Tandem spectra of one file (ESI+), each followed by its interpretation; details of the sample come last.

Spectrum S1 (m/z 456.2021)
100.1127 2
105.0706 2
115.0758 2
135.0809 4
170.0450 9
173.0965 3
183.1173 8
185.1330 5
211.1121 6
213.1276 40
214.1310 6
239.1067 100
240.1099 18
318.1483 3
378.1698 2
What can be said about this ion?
Best ion formula, uncertain: C25H30NO7+. Elutes at 760 s.
Peak assignments: m/z 170.0450 C7H8NO4+; m/z 183.1173 C14H15+; m/z 185.1330 C14H17+; m/z 211.1121 C15H15O+; m/z 213.1276 C15H17O+; m/z 239.1067 C16H15O2+

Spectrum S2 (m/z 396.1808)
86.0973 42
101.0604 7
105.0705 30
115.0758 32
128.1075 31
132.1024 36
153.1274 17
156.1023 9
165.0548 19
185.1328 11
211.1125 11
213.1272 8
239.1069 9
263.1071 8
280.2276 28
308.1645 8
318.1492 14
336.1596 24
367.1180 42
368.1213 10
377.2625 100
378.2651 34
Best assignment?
Best ion formula, uncertain: C23H26NO5+. This scan alone may not settle the call. Elutes at 757 s.
Peak assignments: m/z 86.0973 C5H12N+; m/z 101.0604 C5H9O2+; m/z 105.0705 C8H9+; m/z 115.0758 C6H11O2+; m/z 128.1075 C7H14NO+; m/z 132.1024 C6H14NO2+; m/z 153.1274 C10H17O+; m/z 156.1023 C8H14NO2+; m/z 165.0548 C9H9O3+; m/z 185.1328 C14H17+; m/z 211.1125 C15H15O+; m/z 213.1272 C15H17O+; m/z 239.1069 C16H15O2+; m/z 263.1071 C18H15O2+; m/z 308.1645 C20H22NO2+ (loss of C3H4O3); m/z 318.1492 C21H20NO2+ (loss of C2H6O3); m/z 336.1596 C21H22NO3+ (loss of C2H4O2)

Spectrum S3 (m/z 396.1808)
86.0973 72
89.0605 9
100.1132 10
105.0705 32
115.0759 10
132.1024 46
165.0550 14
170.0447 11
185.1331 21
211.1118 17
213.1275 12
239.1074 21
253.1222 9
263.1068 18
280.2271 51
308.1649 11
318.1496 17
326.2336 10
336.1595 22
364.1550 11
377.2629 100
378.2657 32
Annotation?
Best ion formula, uncertain: C23H26NO5+. This scan alone may not settle the call. Elutes at 778 s.
Peak assignments: m/z 86.0973 C5H12N+; m/z 100.1132 C6H14N+; m/z 105.0705 C8H9+; m/z 115.0759 C6H11O2+; m/z 132.1024 C6H14NO2+; m/z 165.0550 C9H9O3+; m/z 170.0447 C7H8NO4+; m/z 185.1331 C14H17+; m/z 211.1118 C15H15O+; m/z 213.1275 C15H17O+; m/z 239.1074 C16H15O2+; m/z 253.1222 C17H17O2+; m/z 263.1068 C18H15O2+; m/z 308.1649 C20H22NO2+ (loss of C3H4O3); m/z 318.1496 C21H20NO2+ (loss of C2H6O3); m/z 336.1595 C21H22NO3+ (loss of C2H4O2); m/z 364.1550 C22H22NO4+ (loss of CH4O)

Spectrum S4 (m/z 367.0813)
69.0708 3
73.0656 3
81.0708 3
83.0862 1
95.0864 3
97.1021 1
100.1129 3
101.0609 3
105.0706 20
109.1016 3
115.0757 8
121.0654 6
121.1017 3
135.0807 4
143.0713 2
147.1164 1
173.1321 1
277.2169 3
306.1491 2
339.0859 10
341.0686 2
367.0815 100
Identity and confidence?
By mass alone: 143.0713 C7H11O3+, 121.1017 C9H13+, 121.0654 C8H9O+, 109.1016 C8H13+, 105.0706 C8H9+, 101.0609 C5H9O2+, 100.1129 C6H14N+, 97.1021 C7H13+, 95.0864 C7H11+, 83.0862 C6H11+, 81.0708 C6H9+, 73.0656 C4H9O+, 69.0708 C5H9+. Formula: undetermined. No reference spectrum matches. Elutes at 770 s.

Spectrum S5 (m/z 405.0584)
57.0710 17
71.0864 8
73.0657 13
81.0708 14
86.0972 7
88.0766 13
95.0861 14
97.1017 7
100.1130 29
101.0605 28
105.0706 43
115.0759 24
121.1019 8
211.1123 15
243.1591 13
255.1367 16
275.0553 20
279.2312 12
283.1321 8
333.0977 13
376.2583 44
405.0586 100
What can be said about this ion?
By mass alone: 121.1019 C9H13+, 115.0759 C6H11O2+, 105.0706 C8H9+, 101.0605 C5H9O2+, 100.1130 C6H14N+, 97.1017 C7H13+, 95.0861 C7H11+, 88.0766 C4H10NO+, 86.0972 C5H12N+, 81.0708 C6H9+, 73.0657 C4H9O+, 71.0864 C5H11+, 57.0710 C4H9+. Possible markers: 86.0972 (leucine or isoleucine immonium). Formula: undetermined. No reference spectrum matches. Elutes at 760 s.

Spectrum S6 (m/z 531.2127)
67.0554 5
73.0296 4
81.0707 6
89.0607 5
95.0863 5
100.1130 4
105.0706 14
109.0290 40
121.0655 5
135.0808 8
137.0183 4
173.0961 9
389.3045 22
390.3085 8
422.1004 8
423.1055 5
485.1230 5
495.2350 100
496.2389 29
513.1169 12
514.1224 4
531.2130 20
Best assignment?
Best ion formula, uncertain: C30H36KO6+. Another ion of the same compound would help confirm this. Elutes at 760 s.

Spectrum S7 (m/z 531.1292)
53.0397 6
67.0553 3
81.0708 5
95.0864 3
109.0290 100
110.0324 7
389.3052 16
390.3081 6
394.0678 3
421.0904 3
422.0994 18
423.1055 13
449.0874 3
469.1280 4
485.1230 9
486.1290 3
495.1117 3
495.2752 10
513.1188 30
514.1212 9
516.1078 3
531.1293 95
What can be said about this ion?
Neutral losses: H2O to 513.1188. By mass alone: 109.0290 C6H5O2+, 53.0397 C4H5+. Formula: undetermined. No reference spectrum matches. Elutes at 772 s.

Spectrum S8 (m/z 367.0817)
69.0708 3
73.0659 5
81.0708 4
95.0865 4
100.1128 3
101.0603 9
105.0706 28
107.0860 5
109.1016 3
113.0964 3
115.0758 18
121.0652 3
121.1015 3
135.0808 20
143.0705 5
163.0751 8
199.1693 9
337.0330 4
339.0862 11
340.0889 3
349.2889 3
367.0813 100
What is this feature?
By mass alone: 121.1015 C9H13+, 109.1016 C8H13+, 107.0860 C8H11+, 105.0706 C8H9+, 101.0603 C5H9O2+, 100.1128 C6H14N+, 95.0865 C7H11+, 81.0708 C6H9+, 73.0659 C4H9O+, 69.0708 C5H9+. Tentative formulas, best first: C12H19N2O9S+ (score 0.11, explains 87%). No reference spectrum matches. Elutes at 759 s.

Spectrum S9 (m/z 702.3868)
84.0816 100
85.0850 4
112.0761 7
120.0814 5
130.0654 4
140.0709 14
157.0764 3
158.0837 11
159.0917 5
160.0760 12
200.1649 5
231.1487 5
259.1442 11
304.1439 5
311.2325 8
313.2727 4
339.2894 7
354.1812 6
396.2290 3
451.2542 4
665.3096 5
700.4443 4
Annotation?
Best ion formula, uncertain: C39H52N5O7+. Elutes at 772 s.
Peak assignments: m/z 84.0816 C5H10N+; m/z 112.0761 C6H10NO+; m/z 120.0814 C8H10N+; m/z 130.0654 C9H8N+; m/z 140.0709 C7H10NO2+; m/z 158.0837 C10H10N2+•; m/z 159.0917 C10H11N2+; m/z 160.0760 C10H10NO+; m/z 200.1649 C11H22NO2+; m/z 259.1442 C15H19N2O2+; m/z 304.1439 C19H18N3O+; m/z 339.2894 C21H39O3+; m/z 354.1812 C20H24N3O3+

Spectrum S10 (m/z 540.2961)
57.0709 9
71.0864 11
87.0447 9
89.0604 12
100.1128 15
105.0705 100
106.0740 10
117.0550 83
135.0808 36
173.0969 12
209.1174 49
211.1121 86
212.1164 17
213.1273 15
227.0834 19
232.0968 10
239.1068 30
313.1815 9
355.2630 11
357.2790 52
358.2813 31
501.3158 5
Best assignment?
Best ion formula, uncertain: C31H42NO7+. Elutes at 776 s.
Peak assignments: m/z 57.0709 C4H9+; m/z 71.0864 C5H11+; m/z 87.0447 C4H7O2+; m/z 105.0705 C8H9+; m/z 117.0550 C5H9O3+; m/z 135.0808 C9H11O+; m/z 173.0969 C12H13O+; m/z 209.1174 C12H17O3+; m/z 211.1121 C15H15O+; m/z 213.1273 C15H17O+; m/z 232.0968 C13H14NO3+; m/z 239.1068 C16H15O2+; m/z 313.1815 C20H25O3+; m/z 355.2630 C24H35O2+; m/z 357.2790 C24H37O2+

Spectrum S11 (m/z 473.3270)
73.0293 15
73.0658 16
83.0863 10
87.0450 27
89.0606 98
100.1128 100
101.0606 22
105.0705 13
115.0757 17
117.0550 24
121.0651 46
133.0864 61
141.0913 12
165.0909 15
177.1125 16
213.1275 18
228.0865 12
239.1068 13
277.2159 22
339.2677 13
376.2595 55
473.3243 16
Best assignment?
By mass alone: 117.0550 C5H9O3+, 105.0705 C8H9+, 101.0606 C5H9O2+, 100.1128 C6H14N+, 89.0606 C4H9O2+, 87.0450 C4H7O2+, 83.0863 C6H11+, 73.0658 C4H9O+, 73.0293 C3H5O2+. Possible markers: 89.0606 (polyethylene glycol unit). Formula: undetermined. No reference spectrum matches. Elutes at 777 s.

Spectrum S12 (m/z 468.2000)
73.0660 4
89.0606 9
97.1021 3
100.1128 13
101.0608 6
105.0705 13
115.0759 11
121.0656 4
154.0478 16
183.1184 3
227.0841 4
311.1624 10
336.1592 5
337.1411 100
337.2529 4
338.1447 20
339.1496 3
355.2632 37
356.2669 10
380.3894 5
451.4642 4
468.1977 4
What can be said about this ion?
C24H31NNaO7+; most likely C24H31NO7 as [M+Na]+. No structure assigned. Elutes at 759 s.
Peak assignments: m/z 100.1128 C6H14N+; m/z 101.0608 C5H9O2+; m/z 105.0705 C8H9+; m/z 115.0759 C6H11O2+; m/z 154.0478 C5H9NNaO3+; m/z 311.1624 C18H24NaO3+; m/z 336.1592 C19H23NNaO3+; m/z 337.1411 C19H22NaO4+; m/z 468.1977 precursor

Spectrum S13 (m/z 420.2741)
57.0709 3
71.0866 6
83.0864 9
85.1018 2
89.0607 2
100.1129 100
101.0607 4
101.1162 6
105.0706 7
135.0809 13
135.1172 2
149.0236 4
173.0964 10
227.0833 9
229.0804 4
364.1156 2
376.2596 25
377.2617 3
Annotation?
Best ion formula, uncertain: C24H38NO5+. Elutes at 769 s.
Peak assignments: m/z 71.0866 C5H11+; m/z 83.0864 C6H11+; m/z 100.1129 C6H14N+; m/z 101.0607 C5H9O2+; m/z 105.0706 C8H9+; m/z 135.0809 C9H11O+; m/z 173.0964 C12H13O+

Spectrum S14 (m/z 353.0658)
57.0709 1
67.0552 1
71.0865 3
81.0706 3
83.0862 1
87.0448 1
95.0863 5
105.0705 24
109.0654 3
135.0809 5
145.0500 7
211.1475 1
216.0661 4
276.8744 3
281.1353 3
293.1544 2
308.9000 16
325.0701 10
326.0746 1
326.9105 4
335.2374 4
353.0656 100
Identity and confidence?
By mass alone: 109.0654 C7H9O+, 105.0705 C8H9+, 95.0863 C7H11+, 87.0448 C4H7O2+, 83.0862 C6H11+, 81.0706 C6H9+, 71.0865 C5H11+, 67.0552 C5H7+, 57.0709 C4H9+. Formula: undetermined. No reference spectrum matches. Elutes at 776 s.

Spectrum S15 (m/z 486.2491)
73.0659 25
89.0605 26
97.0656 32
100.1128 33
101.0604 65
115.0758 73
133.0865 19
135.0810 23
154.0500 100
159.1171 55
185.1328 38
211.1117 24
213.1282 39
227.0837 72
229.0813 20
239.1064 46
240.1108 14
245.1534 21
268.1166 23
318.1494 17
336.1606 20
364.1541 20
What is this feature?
C27H36NO7+; most likely C27H35NO7 as [M+H]+. No structure assigned. Elutes at 774 s.
Peak assignments: m/z 73.0659 C4H9O+; m/z 97.0656 C6H9O+; m/z 100.1128 C6H14N+; m/z 101.0604 C5H9O2+; m/z 115.0758 C6H11O2+; m/z 135.0810 C9H11O+; m/z 154.0500 C7H8NO3+; m/z 159.1171 C12H15+; m/z 185.1328 C14H17+; m/z 211.1117 C15H15O+; m/z 213.1282 C15H17O+; m/z 239.1064 C16H15O2+; m/z 245.1534 C16H21O2+; m/z 336.1606 C21H22NO3+; m/z 364.1541 C19H24O7+•

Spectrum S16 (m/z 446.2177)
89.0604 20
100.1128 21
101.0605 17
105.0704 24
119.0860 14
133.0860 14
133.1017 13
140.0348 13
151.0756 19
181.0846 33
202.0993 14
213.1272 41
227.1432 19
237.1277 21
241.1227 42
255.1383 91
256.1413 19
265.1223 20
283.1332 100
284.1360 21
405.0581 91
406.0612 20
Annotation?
C24H32NO7+; most likely C24H31NO7 as [M+H]+. No structure assigned. Elutes at 776 s.
Peak assignments: m/z 100.1128 C6H14N+; m/z 101.0605 C5H9O2+; m/z 105.0704 C8H9+; m/z 119.0860 C9H11+; m/z 133.1017 C10H13+; m/z 140.0348 C6H6NO3+; m/z 151.0756 C9H11O2+; m/z 202.0993 C13H14O2+•; m/z 213.1272 C15H17O+; m/z 227.1432 C16H19O+; m/z 237.1277 C17H17O+; m/z 241.1227 C16H17O2+; m/z 255.1383 C17H19O2+; m/z 265.1223 C18H17O2+; m/z 283.1332 C18H19O3+

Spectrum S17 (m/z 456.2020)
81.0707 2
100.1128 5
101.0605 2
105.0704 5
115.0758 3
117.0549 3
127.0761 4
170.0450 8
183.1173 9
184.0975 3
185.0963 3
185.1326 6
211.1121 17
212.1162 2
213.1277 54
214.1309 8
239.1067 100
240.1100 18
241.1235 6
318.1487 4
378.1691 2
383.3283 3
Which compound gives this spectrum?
Best ion formula, uncertain: C25H30NO7+. Elutes at 771 s.
Peak assignments: m/z 100.1128 C6H14N+; m/z 105.0704 C8H9+; m/z 127.0761 C7H11O2+; m/z 170.0450 C7H8NO4+; m/z 183.1173 C14H15+; m/z 185.1326 C14H17+; m/z 211.1121 C15H15O+; m/z 213.1277 C15H17O+; m/z 239.1067 C16H15O2+; m/z 241.1235 C16H17O2+; m/z 318.1487 C21H20NO2+

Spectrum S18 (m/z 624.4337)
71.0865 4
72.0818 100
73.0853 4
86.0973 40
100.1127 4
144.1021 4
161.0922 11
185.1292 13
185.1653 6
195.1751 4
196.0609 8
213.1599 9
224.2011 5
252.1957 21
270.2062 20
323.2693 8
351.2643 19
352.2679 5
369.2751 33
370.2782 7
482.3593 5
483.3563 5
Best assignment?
Best ion formula, uncertain: C32H58N5O7+. This scan alone may not settle the call. Elutes at 773 s.
Peak assignments: m/z 71.0865 C5H11+; m/z 72.0818 C4H10N+; m/z 86.0973 C5H12N+; m/z 100.1127 C6H14N+; m/z 144.1021 C7H14NO2+; m/z 161.0922 C6H13N2O3+; m/z 185.1292 C9H17N2O2+; m/z 185.1653 C10H21N2O+; m/z 195.1751 C13H23O+; m/z 196.0609 C9H10NO4+; m/z 213.1599 C11H21N2O2+; m/z 224.2011 C14H26NO+; m/z 252.1957 C15H26NO2+; m/z 270.2062 C15H28NO3+; m/z 323.2693 C19H35N2O2+; m/z 351.2643 C20H35N2O3+; m/z 369.2751 C20H37N2O4+; m/z 483.3563 C25H47N4O5+

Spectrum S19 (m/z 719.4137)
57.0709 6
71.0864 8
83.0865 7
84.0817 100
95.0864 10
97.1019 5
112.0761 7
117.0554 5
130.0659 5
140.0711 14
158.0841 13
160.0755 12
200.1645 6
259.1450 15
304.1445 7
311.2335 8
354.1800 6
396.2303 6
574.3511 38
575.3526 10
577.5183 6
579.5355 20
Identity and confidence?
Best ion formula, uncertain: C39H55N6O7+. Elutes at 773 s.
Peak assignments: m/z 57.0709 C4H9+; m/z 71.0864 C5H11+; m/z 83.0865 C6H11+; m/z 84.0817 C5H10N+; m/z 95.0864 C7H11+; m/z 97.1019 C7H13+; m/z 112.0761 C6H10NO+; m/z 117.0554 C5H9O3+; m/z 130.0659 C9H8N+; m/z 140.0711 C7H10NO2+; m/z 158.0841 C10H10N2+•; m/z 160.0755 C10H10NO+; m/z 200.1645 C11H22NO2+; m/z 259.1450 C15H19N2O2+; m/z 304.1445 C19H18N3O+; m/z 311.2335 C17H31N2O3+; m/z 396.2303 C23H30N3O3+

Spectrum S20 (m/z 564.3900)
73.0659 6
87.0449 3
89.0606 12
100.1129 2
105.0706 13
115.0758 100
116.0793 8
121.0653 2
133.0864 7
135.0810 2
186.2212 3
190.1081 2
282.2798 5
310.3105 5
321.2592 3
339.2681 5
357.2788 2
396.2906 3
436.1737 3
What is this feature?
Tentative formulas, best first: C32H54NO7+ (score 0.58, explains 87%). Assuming C32H54NO7+: fragments: 339.2681 C24H35O+, 310.3105 C20H40NO+, 282.2798 C18H36NO+, 115.0758 C6H11O2+, 105.0706 C8H9+, 73.0659 C4H9O+. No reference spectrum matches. Elutes at 776 s.

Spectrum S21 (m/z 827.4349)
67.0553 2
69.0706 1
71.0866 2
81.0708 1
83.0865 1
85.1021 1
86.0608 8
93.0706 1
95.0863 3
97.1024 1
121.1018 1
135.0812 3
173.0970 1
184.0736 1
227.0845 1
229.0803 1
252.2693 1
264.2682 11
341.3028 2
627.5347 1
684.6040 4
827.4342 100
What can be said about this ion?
By mass alone: 135.0812 C9H11O+, 121.1018 C9H13+, 97.1024 C7H13+, 95.0863 C7H11+, 93.0706 C7H9+, 86.0608 C4H8NO+, 85.1021 C6H13+, 83.0865 C6H11+, 81.0708 C6H9+, 71.0866 C5H11+, 69.0706 C5H9+, 67.0553 C5H7+. Formula: undetermined. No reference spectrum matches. Elutes at 775 s.

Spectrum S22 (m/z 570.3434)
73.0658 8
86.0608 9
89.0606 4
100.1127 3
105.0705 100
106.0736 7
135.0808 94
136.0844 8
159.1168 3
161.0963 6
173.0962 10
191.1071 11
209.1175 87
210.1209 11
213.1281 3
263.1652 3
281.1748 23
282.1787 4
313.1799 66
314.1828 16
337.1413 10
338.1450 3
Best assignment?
By mass alone: 105.0705 C8H9+, 86.0608 C4H8NO+, 73.0658 C4H9O+. Formula: undetermined. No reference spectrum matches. Elutes at 757 s.

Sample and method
Sample origin: Fusarium fujikuroi
Acquired on: Q Exactive
Material: culture extract
Medium: low-nitrogen ICI medium (6 mM NH4NO3)
Treatment: unconditioned medium control
Dataset: Fusarium
Keywords: Co-Culture 10% ICI 100% ICI
